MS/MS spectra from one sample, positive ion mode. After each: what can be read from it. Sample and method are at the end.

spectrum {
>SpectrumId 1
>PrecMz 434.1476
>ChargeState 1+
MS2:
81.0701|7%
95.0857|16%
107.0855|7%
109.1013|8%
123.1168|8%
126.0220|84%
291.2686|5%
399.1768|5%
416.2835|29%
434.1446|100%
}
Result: Low-mass fragments fit 123.1168 C9H15+, 109.1013 C8H13+, 107.0855 C8H11+, 95.0857 C7H11+, 81.0701 C6H9+. Eluted at 7.9 min.

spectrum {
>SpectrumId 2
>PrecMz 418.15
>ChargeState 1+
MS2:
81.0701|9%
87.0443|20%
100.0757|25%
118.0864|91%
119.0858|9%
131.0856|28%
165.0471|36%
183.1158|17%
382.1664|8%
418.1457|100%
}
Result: Low-mass fragments fit 131.0856 C10H11+, 119.0858 C9H11+, 118.0864 C5H12NO2+, 100.0757 C5H10NO+, 87.0443 C4H7O2+, 81.0701 C6H9+. Eluted at 7.4 min.

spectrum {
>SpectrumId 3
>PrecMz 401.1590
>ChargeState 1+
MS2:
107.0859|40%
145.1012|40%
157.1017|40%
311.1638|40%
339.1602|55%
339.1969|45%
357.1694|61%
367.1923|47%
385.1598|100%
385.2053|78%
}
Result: Low-mass fragments fit 157.1017 C12H13+, 107.0859 C8H11+. Eluted at 7.0 min.

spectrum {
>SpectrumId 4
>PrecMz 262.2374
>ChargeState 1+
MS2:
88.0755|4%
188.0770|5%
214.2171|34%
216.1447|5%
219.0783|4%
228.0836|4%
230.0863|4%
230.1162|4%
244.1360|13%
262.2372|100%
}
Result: Low-mass fragments fit 88.0755 C4H10NO+. Eluted at 7.5 min.

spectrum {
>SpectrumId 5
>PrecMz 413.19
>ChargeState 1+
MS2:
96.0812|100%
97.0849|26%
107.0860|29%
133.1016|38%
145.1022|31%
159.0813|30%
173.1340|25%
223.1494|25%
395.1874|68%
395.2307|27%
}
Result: Low-mass fragments fit 133.1016 C10H13+, 107.0860 C8H11+, 96.0812 C6H10N+. Eluted at 7.6 min.

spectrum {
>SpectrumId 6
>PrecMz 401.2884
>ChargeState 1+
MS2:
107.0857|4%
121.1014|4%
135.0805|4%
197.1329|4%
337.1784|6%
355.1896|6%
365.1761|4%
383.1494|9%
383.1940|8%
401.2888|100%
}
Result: Low-mass fragments fit 135.0805 C9H11O+, 121.1014 C9H13+, 107.0857 C8H11+. Eluted at 6.3 min.

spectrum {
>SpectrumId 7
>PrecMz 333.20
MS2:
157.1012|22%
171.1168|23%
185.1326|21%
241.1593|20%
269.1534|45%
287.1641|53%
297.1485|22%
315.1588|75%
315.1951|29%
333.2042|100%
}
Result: Probably not a sample metabolite as such: calcium adduct ion, CaC15H35NO2S+. Eluted at 7.4 min.

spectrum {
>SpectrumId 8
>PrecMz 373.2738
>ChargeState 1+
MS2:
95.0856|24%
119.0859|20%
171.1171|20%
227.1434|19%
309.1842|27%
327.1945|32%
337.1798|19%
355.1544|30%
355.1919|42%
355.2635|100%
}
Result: Low-mass fragments fit 171.1171 C13H15+, 119.0859 C9H11+, 95.0856 C7H11+. Eluted at 7.6 min.

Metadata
Source given for the study: environmental samples
Instrument: Q Exactive
Study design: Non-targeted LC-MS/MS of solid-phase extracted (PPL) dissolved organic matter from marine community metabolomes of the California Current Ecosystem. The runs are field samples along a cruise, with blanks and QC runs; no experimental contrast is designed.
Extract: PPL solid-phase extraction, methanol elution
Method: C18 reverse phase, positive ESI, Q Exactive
Material: seawater dissolved organic matter
Data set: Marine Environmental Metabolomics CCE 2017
